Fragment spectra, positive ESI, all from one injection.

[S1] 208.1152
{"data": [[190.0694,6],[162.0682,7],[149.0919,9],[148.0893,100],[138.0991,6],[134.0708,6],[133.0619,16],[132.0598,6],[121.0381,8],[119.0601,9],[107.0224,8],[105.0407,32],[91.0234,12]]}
Formula: undetermined. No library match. RT = 0.3 min

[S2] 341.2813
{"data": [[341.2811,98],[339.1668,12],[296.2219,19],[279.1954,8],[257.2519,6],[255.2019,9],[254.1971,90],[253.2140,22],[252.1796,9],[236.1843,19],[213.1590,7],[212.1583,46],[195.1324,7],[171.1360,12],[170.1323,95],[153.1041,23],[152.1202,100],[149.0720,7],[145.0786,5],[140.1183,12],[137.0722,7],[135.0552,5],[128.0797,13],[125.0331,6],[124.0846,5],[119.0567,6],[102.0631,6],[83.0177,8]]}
Precursor loses C2H7N to 296.2219. Fragments with one fitting formula: 140.1183 C7H14N3+. Formula: undetermined. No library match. RT = 0.3 min

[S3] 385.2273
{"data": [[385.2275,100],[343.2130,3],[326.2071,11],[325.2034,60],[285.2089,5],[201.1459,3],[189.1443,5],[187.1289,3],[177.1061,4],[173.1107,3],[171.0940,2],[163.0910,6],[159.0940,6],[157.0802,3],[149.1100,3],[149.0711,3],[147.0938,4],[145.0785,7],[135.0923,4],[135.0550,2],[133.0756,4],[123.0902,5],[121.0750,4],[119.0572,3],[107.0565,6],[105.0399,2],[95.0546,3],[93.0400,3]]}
Fragments with one fitting formula: 135.0923 C8H11N2+, 133.0756 C8H9N2+. Formula: undetermined. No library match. RT = 1.2 min

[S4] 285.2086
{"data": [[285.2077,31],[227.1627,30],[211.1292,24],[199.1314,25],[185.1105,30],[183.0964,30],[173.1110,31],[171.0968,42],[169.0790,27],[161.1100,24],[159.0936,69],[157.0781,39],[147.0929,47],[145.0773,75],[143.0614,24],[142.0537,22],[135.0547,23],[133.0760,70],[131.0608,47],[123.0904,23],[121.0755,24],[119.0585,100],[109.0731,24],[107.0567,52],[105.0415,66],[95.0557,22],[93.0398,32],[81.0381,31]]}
Fragments with one fitting formula: 133.0760 C8H9N2+, 131.0608 C8H7N2+, 121.0755 C7H9N2+. Formula: undetermined. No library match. RT = 2.4 min

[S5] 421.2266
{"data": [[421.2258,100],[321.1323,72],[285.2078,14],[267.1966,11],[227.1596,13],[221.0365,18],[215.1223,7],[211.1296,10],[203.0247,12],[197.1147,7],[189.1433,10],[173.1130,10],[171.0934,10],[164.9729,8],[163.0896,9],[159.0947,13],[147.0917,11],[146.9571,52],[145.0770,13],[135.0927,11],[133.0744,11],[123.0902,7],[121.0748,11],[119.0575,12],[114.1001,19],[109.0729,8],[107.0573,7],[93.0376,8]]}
Fragments with one fitting formula: 147.0917 C9H11N2+. Formula: undetermined. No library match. RT = 2.6 min

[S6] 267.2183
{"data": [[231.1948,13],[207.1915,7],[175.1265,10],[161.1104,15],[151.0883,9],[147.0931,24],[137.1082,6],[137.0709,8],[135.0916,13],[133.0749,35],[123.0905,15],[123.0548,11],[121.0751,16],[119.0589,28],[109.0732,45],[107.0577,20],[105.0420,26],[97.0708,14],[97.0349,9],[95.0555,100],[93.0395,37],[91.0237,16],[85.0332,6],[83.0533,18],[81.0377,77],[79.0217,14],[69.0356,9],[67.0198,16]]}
Fragments with one fitting formula: 137.0709 C7H9N2O+, 135.0916 C8H11N2+. Formula: undetermined. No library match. RT = 2.8 min

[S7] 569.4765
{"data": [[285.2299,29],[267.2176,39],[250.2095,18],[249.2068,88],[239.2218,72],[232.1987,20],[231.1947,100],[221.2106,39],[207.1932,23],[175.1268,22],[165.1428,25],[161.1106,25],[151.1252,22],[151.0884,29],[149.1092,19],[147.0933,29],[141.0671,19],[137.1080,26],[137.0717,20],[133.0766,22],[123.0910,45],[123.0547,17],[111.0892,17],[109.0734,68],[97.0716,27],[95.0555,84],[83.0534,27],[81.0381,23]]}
Fragments with one fitting formula: 133.0766 C8H9N2+. Formula: undetermined. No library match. RT = 2.8 min

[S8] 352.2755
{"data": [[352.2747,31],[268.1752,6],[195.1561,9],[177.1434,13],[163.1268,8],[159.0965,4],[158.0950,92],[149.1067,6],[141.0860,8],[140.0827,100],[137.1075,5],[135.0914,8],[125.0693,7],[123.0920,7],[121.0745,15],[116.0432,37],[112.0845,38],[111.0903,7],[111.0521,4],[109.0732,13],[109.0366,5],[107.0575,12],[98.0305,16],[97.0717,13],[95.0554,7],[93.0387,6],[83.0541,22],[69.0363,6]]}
Fragments with one fitting formula: 149.1067 C9H13N2+, 135.0914 C8H11N2+, 123.0920 C7H11N2+. Formula: undetermined. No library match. RT = 3.5 min

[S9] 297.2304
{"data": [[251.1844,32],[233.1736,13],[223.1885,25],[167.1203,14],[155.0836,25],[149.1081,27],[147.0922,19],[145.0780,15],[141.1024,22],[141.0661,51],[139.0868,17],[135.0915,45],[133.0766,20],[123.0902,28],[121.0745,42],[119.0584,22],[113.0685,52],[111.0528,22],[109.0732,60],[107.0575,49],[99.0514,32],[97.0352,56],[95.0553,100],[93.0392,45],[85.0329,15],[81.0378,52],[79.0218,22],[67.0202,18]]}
Fragments with one fitting formula: 147.0922 C9H11N2+, 141.1024 C7H13N2O+, 141.0661 C6H9N2O2+, 139.0868 C7H11N2O+, 135.0915 C8H11N2+, 133.0766 C8H9N2+. Formula: undetermined. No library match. RT = 3.8 min

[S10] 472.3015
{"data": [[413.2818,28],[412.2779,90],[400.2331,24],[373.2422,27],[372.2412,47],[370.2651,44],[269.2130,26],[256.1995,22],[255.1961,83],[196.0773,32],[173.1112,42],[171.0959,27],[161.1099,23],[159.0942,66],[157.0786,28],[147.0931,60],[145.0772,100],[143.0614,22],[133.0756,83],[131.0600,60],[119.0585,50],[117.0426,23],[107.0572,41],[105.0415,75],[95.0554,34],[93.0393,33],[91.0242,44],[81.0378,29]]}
Fragments with one fitting formula: 133.0756 C8H9N2+, 131.0600 C8H7N2+. Formula: undetermined. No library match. RT = 3.9 min

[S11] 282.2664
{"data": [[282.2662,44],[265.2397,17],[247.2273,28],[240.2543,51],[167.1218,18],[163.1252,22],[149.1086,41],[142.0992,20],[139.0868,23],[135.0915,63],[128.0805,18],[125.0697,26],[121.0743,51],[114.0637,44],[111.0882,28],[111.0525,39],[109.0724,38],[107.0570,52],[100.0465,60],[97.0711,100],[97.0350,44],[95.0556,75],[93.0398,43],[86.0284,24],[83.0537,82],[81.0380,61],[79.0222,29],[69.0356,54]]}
Precursor loses NH3 to 265.2397, C2H2O to 240.2543. Formula: undetermined. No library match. RT = 4.3 min

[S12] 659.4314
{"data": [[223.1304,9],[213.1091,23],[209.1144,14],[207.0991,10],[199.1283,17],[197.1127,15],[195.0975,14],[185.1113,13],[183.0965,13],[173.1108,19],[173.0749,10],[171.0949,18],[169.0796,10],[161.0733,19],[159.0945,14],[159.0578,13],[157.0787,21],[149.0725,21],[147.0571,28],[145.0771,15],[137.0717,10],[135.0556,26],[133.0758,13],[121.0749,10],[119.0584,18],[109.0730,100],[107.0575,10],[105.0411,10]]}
Fragments with one fitting formula: 133.0758 C8H9N2+. Formula: undetermined. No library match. RT = 4.5 min

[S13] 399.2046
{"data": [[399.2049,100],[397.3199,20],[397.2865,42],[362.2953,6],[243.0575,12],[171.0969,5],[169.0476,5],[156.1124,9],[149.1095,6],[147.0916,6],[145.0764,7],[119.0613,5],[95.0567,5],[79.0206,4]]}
Fragments with one fitting formula: 147.0916 C9H11N2+, 145.0764 C9H9N2+. Formula: undetermined. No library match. RT = 4.7 min

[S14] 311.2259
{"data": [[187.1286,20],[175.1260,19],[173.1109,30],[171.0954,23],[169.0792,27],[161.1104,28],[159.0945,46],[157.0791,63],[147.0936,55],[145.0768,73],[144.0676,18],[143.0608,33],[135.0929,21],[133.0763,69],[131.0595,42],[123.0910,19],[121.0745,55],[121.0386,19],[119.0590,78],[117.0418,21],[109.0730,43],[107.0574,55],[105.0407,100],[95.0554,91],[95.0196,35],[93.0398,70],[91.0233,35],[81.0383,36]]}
Formula: undetermined. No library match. RT = 5.2 min

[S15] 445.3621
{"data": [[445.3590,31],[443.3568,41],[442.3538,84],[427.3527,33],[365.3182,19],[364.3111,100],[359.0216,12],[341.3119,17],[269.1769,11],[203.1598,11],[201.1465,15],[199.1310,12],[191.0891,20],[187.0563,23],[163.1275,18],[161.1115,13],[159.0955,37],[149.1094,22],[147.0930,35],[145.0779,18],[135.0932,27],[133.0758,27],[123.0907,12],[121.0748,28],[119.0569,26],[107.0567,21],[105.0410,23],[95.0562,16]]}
Fragments with one fitting formula: 133.0758 C8H9N2+. Formula: undetermined. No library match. RT = 5.2 min

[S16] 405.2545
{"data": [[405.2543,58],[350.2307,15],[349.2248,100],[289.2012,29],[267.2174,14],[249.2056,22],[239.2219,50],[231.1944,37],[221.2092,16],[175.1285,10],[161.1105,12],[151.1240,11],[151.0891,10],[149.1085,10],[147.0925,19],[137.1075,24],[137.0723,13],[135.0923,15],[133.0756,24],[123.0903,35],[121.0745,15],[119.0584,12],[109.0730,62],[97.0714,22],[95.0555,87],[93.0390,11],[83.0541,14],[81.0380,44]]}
Fragments with one fitting formula: 137.1075 C8H13N2+, 135.0923 C8H11N2+, 133.0756 C8H9N2+. Formula: undetermined. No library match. RT = 5.4 min

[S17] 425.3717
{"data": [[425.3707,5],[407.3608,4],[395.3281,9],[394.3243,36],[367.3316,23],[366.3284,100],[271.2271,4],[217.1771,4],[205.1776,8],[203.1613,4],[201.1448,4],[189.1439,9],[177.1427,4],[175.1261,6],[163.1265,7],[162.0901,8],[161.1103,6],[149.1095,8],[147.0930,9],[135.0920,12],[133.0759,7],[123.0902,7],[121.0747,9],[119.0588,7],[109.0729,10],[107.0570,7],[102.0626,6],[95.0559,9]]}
Fragments with one fitting formula: 135.0920 C8H11N2+, 133.0759 C8H9N2+. Formula: undetermined. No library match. RT = 5.6 min

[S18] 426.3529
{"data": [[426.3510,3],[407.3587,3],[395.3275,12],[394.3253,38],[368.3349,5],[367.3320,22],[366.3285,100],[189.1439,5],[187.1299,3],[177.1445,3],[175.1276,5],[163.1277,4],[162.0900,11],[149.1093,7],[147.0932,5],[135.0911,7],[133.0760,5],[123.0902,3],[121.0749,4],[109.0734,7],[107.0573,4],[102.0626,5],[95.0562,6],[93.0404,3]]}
Precursor loses CH4O to 394.3253. Fragments with one fitting formula: 135.0911 C8H11N2+. Formula: undetermined. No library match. RT = 5.6 min

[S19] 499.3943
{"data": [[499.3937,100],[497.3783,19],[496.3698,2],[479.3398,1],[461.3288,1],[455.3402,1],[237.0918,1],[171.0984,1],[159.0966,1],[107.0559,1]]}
Formula candidates: C36H51O+ (48% of fragment height). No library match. RT = 5.7 min

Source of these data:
Organism or sample type: Moorena bouillonii
Mass spectrometer: impact HD
Shrimp association: shrimp
Setting: Papua New Guinea
Extract: dichloromethane-methanol (2:1)
Latitude and longitude as deposited: 10.55 S, 151.04 E
Material: cyanobacterial biomass
Data set: Moorena bouillonii extracts
